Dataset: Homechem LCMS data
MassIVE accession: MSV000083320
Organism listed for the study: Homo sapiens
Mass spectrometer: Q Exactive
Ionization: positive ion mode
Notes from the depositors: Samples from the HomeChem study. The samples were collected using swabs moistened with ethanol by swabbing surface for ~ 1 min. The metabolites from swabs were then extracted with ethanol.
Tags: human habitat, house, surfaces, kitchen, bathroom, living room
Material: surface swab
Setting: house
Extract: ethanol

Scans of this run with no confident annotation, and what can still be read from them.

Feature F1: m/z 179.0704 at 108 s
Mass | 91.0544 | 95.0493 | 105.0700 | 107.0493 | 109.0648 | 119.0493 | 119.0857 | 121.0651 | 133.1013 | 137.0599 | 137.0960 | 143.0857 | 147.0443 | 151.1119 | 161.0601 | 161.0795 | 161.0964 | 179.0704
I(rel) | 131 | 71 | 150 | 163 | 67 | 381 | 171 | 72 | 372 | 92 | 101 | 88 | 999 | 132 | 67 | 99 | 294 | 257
assignment | C7H7+ (C3H4O3 lost) | C6H7O+ (C4H4O2 lost) | C8H9+ (C2H2O3 lost) | C7H7O+ (C3H4O2 lost) | C7H9O+ (C3H2O2 lost) | C8H7O+ (C2H4O2 lost) | - | C8H9O+ (C2H2O2 lost) | - | C8H9O2+ (C2H2O lost) | - | - | C9H7O2+ (CH4O lost) | - | C10H9O2+ (H2O lost) | - | - | precursor
Assignment: [M+H]+ of C10H10O3; a weak lead is Methyl 4-hydroxycinnamate, COC(=O)C=Cc1ccc(O)cc1 or something close to it. Estimated probability 0.54.
Possible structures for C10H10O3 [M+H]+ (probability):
Methyl 4-hydroxycinnamate, COC(=O)C=Cc1ccc(O)cc1 0.34
Coniferyl aldehyde, COc1cc(C=CC=O)ccc1O 0.07
something else 0.59

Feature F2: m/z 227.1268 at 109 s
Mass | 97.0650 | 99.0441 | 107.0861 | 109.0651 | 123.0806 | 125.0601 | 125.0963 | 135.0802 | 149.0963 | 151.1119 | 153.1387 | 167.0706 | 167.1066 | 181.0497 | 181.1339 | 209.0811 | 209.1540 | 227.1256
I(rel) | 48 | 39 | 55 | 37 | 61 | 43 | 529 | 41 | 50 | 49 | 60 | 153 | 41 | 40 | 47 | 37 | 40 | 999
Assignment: Low-mass fragments fit 167.0706 C9H11O3+, 153.1387 C9H17N2+, 151.1119 C10H15O+, 149.0963 C10H13O+, 135.0802 C9H11O+, 125.0963 C8H13O+, 125.0601 C7H9O2+, 123.0806 C8H11O+, 109.0651 C7H9O+, 107.0861 C8H11+, 99.0441 C5H7O2+, 97.0650 C6H9O+. No formula scored well. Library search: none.

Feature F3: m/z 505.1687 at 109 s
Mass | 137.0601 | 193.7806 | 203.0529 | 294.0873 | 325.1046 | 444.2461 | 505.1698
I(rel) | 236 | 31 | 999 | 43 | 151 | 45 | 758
assignment | C8H9O2+ | - | C6H12NaO6+ | - | C17H18NaO5+ | - | precursor
Assignment: [M+Na]+ of C23H30O11; a weak lead is Hovetrichoside A, COc1cc(C(CO)C(OC2OC(CO)C(O)C(O)C2O)c2ccc(O)c(OC)c2)ccc1O or something close to it. Class: Stilbenes. Estimated probability 0.61.
Possible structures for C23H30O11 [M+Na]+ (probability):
Hovetrichoside A, COc1cc(C(CO)C(OC2OC(CO)C(O)C(O)C2O)c2ccc(O)c(OC)c2)ccc1O 0.61
something else 0.39

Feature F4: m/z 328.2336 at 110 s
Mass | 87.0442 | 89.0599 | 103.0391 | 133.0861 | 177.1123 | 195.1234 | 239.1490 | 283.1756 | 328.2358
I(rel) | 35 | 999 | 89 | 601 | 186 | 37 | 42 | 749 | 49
assignment | - | C4H9O2+ | C4H7O3+ | C6H13O3+ | C8H17O4+ | - | C10H23O6+ (C4H11NO lost) | C12H27O7+ (C2H7N lost) | precursor
Assignment: [M+NH4]+ of C14H30O7; best candidate, uncertain: CCOCCOCCOCCOCCOCCOCCO. Class: Organooxygen compounds. Estimated probability 0.63.
Possible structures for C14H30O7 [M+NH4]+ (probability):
CCOCCOCCOCCOCCOCCOCCO 0.63
something else 0.37

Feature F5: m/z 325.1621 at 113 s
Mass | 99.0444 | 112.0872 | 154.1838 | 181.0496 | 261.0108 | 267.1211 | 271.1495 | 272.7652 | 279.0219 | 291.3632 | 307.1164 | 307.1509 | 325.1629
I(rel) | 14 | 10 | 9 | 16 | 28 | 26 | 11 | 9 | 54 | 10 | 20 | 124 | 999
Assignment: C15H26NaO6+; most likely C15H26O6 as [M+Na]+. No structure assigned.

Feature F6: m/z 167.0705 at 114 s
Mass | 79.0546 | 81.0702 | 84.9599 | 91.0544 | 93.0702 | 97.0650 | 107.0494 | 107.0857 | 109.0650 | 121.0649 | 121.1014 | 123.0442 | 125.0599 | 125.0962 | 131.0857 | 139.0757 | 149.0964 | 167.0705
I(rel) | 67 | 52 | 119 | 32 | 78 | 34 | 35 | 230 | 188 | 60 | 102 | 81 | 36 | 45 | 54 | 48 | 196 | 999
assignment | C6H7+ (C3H4O3 lost) | C6H9+ (C3H2O3 lost) | - | C7H7+ (C2H4O3 lost) | C7H9+ (C2H2O3 lost) | C6H9O+ (C3H2O2 lost) | C7H7O+ (C2H4O2 lost) | - | C7H9O+ (C2H2O2 lost) | C8H9O+ (CH2O2 lost) | - | C7H7O2+ (C2H4O lost) | C7H9O2+ (C2H2O lost) | - | - | C8H11O2+ (CO lost) | - | precursor
Assignment: C9H11O3+; most likely C9H10O3 as [M+H]+. No structure assigned. Estimated probability 0.85.

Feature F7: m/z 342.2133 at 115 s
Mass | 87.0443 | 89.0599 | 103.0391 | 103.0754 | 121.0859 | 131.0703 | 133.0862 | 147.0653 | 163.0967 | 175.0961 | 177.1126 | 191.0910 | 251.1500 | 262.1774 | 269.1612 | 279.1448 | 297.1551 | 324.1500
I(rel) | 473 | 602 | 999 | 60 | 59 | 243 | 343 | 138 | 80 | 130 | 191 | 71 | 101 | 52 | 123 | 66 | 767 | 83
assignment | C4H7O2+ | C4H9O2+ | C4H7O3+ | C5H11O2+ | C5H13O3+ | C6H11O3+ | C6H13O3+ | C6H11O4+ | C7H15O4+ | C8H15O4+ | C8H17O4+ | - | C11H23O6+ (C3H9NO2 lost) | - | - | C12H23O7+ (C2H9NO lost) | C12H25O8+ (C2H7N lost) | -
Assignment: [M+NH4]+ of C14H28O8; a weak lead is CCOC(=O)COCCOCCOCCOCCOCCO or something close to it. Estimated probability 0.51.
Possible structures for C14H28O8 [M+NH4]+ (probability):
CCOC(=O)COCCOCCOCCOCCOCCO 0.42
something else 0.58

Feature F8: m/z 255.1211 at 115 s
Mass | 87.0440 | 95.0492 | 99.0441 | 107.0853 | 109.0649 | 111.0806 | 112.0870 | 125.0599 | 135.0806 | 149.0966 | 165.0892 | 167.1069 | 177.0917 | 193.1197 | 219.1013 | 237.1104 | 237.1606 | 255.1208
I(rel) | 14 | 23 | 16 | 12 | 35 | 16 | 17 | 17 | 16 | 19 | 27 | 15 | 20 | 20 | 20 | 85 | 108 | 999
assignment | C4H7O2+ | C6H7O+ | C5H7O2+ | C8H11+ | C7H9O+ | C7H11O+ | - | C7H9O2+ | C9H11O+ | C10H13O+ | C8H14NaO2+ (C3H6O3 lost) | C10H15O2+ (CH5NaO3 lost) | C11H13O2+ (H7NaO3 lost) | C10H18NaO2+ (CH2O3 lost) | - | C11H18NaO4+ (H2O lost) | - | precursor
Assignment: C11H20NaO5+; most likely C11H20O5 as [M+Na]+. No structure assigned. A better scan would help confirm this. Estimated probability 0.80.

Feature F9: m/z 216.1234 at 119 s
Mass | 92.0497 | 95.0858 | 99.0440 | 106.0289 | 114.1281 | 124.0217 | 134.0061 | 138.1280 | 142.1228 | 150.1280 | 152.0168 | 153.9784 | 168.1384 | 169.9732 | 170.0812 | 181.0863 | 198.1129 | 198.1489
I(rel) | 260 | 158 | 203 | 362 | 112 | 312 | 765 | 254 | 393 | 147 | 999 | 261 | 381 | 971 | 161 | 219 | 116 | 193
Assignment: Tentative composition C10H18NO4+.

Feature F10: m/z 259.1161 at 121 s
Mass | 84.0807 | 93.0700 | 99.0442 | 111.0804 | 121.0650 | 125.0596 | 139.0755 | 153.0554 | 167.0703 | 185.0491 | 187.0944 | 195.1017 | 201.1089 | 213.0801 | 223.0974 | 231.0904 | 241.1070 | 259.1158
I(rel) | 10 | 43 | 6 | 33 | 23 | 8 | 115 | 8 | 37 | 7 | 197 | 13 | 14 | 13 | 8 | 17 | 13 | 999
assignment | - | C7H9+ | - | C7H11O+ | C8H9O+ | C7H9O2+ | C8H11O2+ | C8H9O3+ | C9H11O3+ (CH9NaO3 lost) | - | C7H16NaO4+ (C3H4O2 lost) | - | - | - | - | - | - | precursor
Assignment: Tentative composition C10H20NaO6+. Another ion of the same compound would help confirm this. Estimated probability 0.56.

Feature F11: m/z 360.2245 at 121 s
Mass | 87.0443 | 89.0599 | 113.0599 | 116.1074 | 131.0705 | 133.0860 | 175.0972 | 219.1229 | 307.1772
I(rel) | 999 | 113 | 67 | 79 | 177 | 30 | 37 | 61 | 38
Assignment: Low-mass fragments fit 131.0705 C6H11O3+, 116.1074 C6H14NO+, 113.0599 C6H9O2+, 89.0599 C4H9O2+, 87.0443 C4H7O2+. No formula scored well. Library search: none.

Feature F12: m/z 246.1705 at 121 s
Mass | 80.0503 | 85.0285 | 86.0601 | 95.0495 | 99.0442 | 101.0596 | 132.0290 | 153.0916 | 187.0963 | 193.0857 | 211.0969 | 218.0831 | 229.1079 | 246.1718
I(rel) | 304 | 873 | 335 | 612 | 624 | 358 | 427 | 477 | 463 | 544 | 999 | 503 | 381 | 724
assignment | C5H6N+ | C4H5O2+ | C4H8NO+ | C6H7O+ | C5H7O2+ | C5H9O2+ | C4H6NO4+ | C9H13O2+ (C3H11NO2 lost) | C9H15O4+ (C3H9N lost) | - | - | - | - | precursor
Assignment: Tentative composition C12H24NO4+. Estimated probability 0.79.

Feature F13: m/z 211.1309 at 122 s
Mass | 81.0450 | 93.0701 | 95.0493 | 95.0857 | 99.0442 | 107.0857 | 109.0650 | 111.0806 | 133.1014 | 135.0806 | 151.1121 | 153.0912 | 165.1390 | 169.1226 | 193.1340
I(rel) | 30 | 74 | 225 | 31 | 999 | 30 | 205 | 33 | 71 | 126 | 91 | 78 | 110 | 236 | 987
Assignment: Low-mass fragments fit 169.1226 C10H17O2+, 165.1390 C10H17N2+, 135.0806 C9H11O+. No formula scored well. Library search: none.

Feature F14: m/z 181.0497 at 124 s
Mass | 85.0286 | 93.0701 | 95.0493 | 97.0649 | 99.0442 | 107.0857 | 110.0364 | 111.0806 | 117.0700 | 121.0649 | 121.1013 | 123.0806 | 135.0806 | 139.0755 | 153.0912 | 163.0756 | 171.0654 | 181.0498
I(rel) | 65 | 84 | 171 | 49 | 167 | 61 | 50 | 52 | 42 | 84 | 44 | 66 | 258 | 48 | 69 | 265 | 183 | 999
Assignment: Composition C9H9O4+; not identified further.

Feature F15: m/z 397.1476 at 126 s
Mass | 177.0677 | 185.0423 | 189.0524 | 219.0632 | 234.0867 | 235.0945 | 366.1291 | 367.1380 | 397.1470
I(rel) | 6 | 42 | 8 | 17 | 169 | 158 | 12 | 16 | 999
assignment | - | C6H10NaO5+ | C9H10NaO3+ | C10H12NaO4+ | C11H15NaO4+• | C11H16NaO4+ | - | C16H24NaO8+ (CH2O lost) | precursor
Assignment: [M+Na]+ of C17H26O9; a weak lead is Dihydrosyringin, COc1cc(CCCO)cc(OC)c1OC1OC(CO)C(O)C(O)C1O or something close to it. Class: Organooxygen compounds. Estimated probability 0.54.
Possible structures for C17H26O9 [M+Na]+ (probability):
Dihydrosyringin, COc1cc(CCCO)cc(OC)c1OC1OC(CO)C(O)C(O)C1O 0.54
something else 0.46

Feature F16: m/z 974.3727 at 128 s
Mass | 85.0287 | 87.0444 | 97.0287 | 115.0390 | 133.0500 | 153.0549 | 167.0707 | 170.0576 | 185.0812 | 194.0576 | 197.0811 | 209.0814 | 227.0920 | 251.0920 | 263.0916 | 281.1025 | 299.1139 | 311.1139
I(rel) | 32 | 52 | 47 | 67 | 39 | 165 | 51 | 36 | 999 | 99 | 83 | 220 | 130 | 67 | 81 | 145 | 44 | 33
assignment | - | C4H7O2+ | C5H5O2+ | C5H7O3+ | - | C8H9O3+ | C9H11O3+ | - | C9H13O4+ | - | C10H13O4+ | C11H13O4+ | C11H15O5+ | C13H15O5+ | C14H15O5+ | C14H17O6+ | C14H19O7+ | -
Assignment: Tentative composition C40H64NO26+. Estimated probability 0.67.

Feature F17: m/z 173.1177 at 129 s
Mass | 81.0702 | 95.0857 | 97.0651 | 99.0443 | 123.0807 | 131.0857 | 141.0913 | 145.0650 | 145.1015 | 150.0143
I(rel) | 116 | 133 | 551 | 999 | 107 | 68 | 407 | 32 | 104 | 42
assignment | C6H9+ (C3H8O3 lost) | C7H11+ (C2H6O3 lost) | C6H9O+ (C3H8O2 lost) | C5H7O2+ (C4H10O lost) | C8H11O+ (CH6O2 lost) | - | C8H13O2+ (CH4O lost) | - | - | -
Assignment: C9H17O3+; most likely C9H16O3 as [M+H]+. No structure assigned. Estimated probability 0.86.

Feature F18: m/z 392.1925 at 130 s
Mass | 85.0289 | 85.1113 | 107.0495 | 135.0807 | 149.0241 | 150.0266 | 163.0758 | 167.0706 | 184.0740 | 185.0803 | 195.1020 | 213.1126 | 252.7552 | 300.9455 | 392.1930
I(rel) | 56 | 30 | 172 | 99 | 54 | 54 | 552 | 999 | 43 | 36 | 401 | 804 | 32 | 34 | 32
assignment | C4H5O2+ | - | C7H7O+ | C9H11O+ | C8H5O3+ | - | C10H11O2+ | C9H11O3+ | - | - | C11H15O3+ | C11H17O4+ | - | - | precursor
Assignment: [M+NH4]+ of C17H26O9; a weak lead is Dihydrosyringin, COc1cc(CCCO)cc(OC)c1OC1OC(CO)C(O)C(O)C1O or something close to it. Class: Organooxygen compounds. Estimated probability 0.60.
Possible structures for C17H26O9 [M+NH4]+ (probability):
Dihydrosyringin, COc1cc(CCCO)cc(OC)c1OC1OC(CO)C(O)C(O)C1O 0.60
something else 0.40

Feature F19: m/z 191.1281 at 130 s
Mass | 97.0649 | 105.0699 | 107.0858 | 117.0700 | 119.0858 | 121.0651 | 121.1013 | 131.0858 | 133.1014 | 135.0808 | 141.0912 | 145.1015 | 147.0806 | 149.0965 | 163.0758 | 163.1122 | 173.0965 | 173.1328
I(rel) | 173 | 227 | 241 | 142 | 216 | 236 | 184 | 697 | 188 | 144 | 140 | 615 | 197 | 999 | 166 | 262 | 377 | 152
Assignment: Composition C9H19O4+; not identified further. Another ion of the same compound would help confirm this. Much of the strong signal is not assigned to this ion.

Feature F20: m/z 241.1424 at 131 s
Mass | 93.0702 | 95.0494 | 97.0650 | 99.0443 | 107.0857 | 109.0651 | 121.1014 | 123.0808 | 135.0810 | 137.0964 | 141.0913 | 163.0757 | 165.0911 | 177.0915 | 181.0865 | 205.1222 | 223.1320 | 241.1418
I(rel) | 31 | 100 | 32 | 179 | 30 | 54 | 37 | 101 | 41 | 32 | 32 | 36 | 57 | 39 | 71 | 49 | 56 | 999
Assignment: Precursor loses H2O to 223.1320, 2 H2O to 205.1222. Low-mass fragments fit 141.0913 C8H13O2+, 137.0964 C9H13O+, 135.0810 C9H11O+, 123.0808 C8H11O+, 121.1014 C9H13+, 109.0651 C7H9O+, 107.0857 C8H11+, 99.0443 C5H7O2+, 97.0650 C6H9O+, 95.0494 C6H7O+, 93.0702 C7H9+. No formula scored well. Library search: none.

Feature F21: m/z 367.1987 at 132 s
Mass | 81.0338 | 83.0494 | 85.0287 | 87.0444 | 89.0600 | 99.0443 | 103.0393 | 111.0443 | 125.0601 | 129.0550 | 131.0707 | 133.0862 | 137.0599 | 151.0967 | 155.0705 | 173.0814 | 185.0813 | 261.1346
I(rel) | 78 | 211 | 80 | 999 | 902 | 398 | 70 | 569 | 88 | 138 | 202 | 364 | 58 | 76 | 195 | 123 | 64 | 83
assignment | C5H5O+ | C5H7O+ | C4H5O2+ | C4H7O2+ | C4H9O2+ | C5H7O2+ | C4H7O3+ | C6H7O2+ | C7H9O2+ | C6H9O3+ | C6H11O3+ | C6H13O3+ | C8H9O2+ | C6H15O4+ | C8H11O3+ | C8H13O4+ | C9H13O4+ | C12H21O6+
Assignment: C16H31O9+; most likely C16H30O9 as [M+H]+. No structure assigned. Estimated probability 0.75.
Possible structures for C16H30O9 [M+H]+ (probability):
OCCOCCOCCOC=COC=COCCOCCOCCO 0.40
OCCOCCOCCOC1COC2C(OCCOCCO)COC12 (in silico) 0.06
something else 0.54

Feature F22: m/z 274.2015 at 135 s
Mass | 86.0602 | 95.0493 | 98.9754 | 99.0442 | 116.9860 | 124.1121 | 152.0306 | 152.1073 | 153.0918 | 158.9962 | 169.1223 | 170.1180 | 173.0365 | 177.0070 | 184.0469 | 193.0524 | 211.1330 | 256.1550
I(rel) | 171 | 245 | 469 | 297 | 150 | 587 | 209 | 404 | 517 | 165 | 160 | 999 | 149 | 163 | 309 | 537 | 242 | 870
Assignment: Tentative composition C14H28NO4+.

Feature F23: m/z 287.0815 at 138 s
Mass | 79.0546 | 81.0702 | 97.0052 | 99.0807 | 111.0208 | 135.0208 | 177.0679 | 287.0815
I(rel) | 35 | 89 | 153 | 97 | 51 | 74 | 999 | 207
assignment | - | C6H9+ | CH6O3P+ | C6H11O+ | C2H8O3P+ | C4H8O3P+ | C7H14O3P+ (*CC1(CC)COP(C)(=O)OC1) | precursor
Assignment: [M+H]+ of C9H20O6P2, probably CCC1(COP(C)(=O)OC)COP(C)(=O)OC1. Class: Organooxygen compounds. Estimated probability 0.78.
Possible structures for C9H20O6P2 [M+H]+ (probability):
CCC1(COP(C)(=O)OC)COP(C)(=O)OC1 0.78
something else 0.22

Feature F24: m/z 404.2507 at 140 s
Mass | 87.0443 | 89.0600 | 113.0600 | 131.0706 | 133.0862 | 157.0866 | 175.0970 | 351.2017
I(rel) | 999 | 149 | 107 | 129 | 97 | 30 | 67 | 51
assignment | C4H7O2+ | C4H9O2+ | C6H9O2+ | C6H11O3+ | C6H13O3+ | - | C8H15O4+ | C16H31O8+ (2 H2O + NH3 lost)
Assignment: Tentative composition C16H38NO10+. Another ion of the same compound would help confirm this. Estimated probability 0.78.

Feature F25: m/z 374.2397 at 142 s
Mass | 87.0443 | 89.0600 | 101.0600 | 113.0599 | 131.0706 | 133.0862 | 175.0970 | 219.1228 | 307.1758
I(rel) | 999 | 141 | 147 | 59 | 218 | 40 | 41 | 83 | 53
assignment | C4H7O2+ | C4H9O2+ | C5H9O2+ | C6H9O2+ | C6H11O3+ | - | C8H15O4+ | - | C14H27O7+ (CH9NO2 lost)
Assignment: Tentative composition C15H36NO9+. Estimated probability 0.66.
Possible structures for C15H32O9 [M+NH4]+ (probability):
COC(O)COCCOCCOCCOCCOCCOCCO 0.41
something else 0.59
